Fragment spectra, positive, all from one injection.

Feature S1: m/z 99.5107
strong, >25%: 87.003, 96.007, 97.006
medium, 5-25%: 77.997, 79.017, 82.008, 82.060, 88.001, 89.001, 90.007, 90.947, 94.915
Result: No formula scored well. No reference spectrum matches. It comes off at 10.0 min.

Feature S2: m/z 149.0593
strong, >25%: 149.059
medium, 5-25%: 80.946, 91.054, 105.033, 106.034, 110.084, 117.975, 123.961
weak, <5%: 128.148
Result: Ion formula probably C9H9O2+. A better scan would help confirm this. It comes off at 9.9 min.

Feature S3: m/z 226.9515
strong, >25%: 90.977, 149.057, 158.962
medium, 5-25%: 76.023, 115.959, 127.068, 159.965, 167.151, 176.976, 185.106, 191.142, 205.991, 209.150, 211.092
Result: Probably not a sample metabolite as such: salt cluster ion, C3HO4F3Na3+. A better scan would help confirm this. It comes off at 9.9 min.

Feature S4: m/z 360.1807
strong, >25%: 163.075 [C10H11O2+]
medium, 5-25%: 105.032 [C7H5O+], 106.037, 164.079
weak, <5%: 76.063, 95.943, 154.973, 165.078, 171.117, 173.125, 259.219, 307.183, 333.306, 358.264
Result: Composition C20H26NO5+; not identified further. A better scan would help confirm this. It comes off at 9.8 min.

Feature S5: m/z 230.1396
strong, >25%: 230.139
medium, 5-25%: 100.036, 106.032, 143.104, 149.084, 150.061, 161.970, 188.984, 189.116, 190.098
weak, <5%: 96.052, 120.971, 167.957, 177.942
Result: Ion formula probably C12H16N5+. This spectrum alone may not be enough to confirm it. It comes off at 10.0 min.

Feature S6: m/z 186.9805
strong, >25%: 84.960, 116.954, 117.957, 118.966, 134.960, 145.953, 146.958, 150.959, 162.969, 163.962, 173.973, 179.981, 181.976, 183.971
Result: Likely inorganic or metal-containing ion. It comes off at 10.0 min.

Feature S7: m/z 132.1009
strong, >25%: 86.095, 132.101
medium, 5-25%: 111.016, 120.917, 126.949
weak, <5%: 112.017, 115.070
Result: Precursor loses CH2O2 to 86.095. Fragments with one fitting formula: 86.095 C5H12N+. No formula scored well. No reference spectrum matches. It comes off at 9.7 min.

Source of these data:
Source: Homo sapiens
MS platform: maXis
Preparation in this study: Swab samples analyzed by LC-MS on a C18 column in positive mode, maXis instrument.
Material: swab, mouth
Method: C18 column, positive mode, maXis
Title: Surferbiome London
